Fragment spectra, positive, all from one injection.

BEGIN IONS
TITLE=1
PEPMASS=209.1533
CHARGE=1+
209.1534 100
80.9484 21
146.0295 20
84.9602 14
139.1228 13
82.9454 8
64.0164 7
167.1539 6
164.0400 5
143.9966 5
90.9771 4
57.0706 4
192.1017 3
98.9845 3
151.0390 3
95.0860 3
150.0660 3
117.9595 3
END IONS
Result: Best ion formula, uncertain: C13H21O2+. A better scan would help confirm this. tR 5.3 min.

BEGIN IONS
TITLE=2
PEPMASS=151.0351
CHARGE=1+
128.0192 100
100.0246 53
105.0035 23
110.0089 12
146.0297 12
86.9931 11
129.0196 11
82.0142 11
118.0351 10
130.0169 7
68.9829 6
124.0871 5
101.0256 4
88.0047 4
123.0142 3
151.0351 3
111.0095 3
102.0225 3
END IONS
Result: Likely magnesium adduct ion: MgC5H7N2O2+. tR 5.3 min.

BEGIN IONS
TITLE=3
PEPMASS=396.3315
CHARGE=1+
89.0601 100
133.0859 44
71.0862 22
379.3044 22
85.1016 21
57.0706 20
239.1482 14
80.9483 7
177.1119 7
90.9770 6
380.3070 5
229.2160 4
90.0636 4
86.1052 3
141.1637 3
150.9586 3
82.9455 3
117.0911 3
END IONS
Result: Tentatively 2-[2-[2-[2-(2-decoxyethoxy)ethoxy]ethoxy]ethoxy]ethanol, CCCCCCCCCCOCCOCCOCCOCCOCCO or a related isomer (C20H42O6, [M+NH4]+). Class: Organooxygen compounds. tR 5.3 min.
Assigned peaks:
- 239.1482 C10H23O6+
- 177.1119 C8H17O4+
- 133.0859 C6H13O3+
- 89.0601 C4H9O2+
- 85.1016 C6H13+
- 71.0862 C5H11+
- 57.0706 C4H9+
Structure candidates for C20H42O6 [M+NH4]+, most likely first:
- 2-[2-[2-[2-(2-decoxyethoxy)ethoxy]ethoxy]ethoxy]ethanol, CCCCCCCCCCOCCOCCOCCOCCOCCO: 52%
- CCCCC(C)CCCCOCCOCCOCCOCCOCCO: 6%
- CCCCCCC(C)CCOCCOCCOCCOCCOCCO: 5%
- CC(C)CCCCCCCOCCOCCOCCOCCOCCO: 4%
- CCCCCC(C)CCCOCCOCCOCCOCCOCCO: 4%
- something else: 29%

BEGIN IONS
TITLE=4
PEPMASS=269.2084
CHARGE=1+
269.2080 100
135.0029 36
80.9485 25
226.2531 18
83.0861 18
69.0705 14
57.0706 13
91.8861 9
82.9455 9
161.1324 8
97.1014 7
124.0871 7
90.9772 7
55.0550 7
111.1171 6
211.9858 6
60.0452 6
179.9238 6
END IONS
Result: Ion formula C14H30NaO3+; adduct and structure open. This ion alone may not settle the call. tR 5.3 min.

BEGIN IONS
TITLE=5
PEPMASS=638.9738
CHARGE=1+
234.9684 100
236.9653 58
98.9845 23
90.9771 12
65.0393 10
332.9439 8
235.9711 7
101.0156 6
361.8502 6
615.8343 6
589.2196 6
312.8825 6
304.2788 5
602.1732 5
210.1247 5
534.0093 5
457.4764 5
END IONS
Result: Reads as inorganic or metal-containing ion. tR 5.3 min.

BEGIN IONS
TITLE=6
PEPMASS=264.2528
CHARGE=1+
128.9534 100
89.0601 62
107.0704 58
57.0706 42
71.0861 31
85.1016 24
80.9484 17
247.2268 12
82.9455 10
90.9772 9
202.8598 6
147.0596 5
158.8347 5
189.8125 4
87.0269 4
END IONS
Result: Likely formula C14H30O3 ([M+NH4]+, ion C14H34NO3+). Class: Organooxygen compounds. tR 5.4 min.
Assigned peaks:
- 247.2268 C14H31O3+ loss of NH3
- 107.0704 C4H11O3+
- 85.1016 C6H13+
- 71.0861 C5H11+
- 57.0706 C4H9+
Structure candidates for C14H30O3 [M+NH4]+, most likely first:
- 2-(2-decoxyethoxy)ethanol, CCCCCCCCCCOCCOCCO: 40%
- 2-[2-(8-methylnonoxy)ethoxy]ethanol, CC(C)CCCCCCCOCCOCCO: 9%
- 2-[2-(7-methylnonoxy)ethoxy]ethanol, CCC(C)CCCCCCOCCOCCO: 4%
- 2-[2-(3-methylnonoxy)ethoxy]ethanol, CCCCCCC(C)CCOCCOCCO: 3%
- something else: 44%

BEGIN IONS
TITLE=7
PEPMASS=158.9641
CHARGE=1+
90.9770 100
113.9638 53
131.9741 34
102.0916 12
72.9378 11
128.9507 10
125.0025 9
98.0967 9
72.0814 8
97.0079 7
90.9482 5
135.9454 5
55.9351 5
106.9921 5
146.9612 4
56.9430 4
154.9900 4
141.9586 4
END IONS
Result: Reads as inorganic or metal-containing ion. tR 5.4 min.

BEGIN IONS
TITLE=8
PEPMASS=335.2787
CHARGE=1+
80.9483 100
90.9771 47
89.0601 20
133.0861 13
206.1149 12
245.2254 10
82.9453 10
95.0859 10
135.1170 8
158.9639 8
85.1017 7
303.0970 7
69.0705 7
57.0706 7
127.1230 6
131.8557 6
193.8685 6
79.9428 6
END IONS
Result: Ion formula C18H39O5+; adduct and structure open. Much of the strong signal is not assigned to this ion. tR 5.4 min.

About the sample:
Source: Homo sapiens
Acquired on: Q Exactive
Material: blood plasma
Study: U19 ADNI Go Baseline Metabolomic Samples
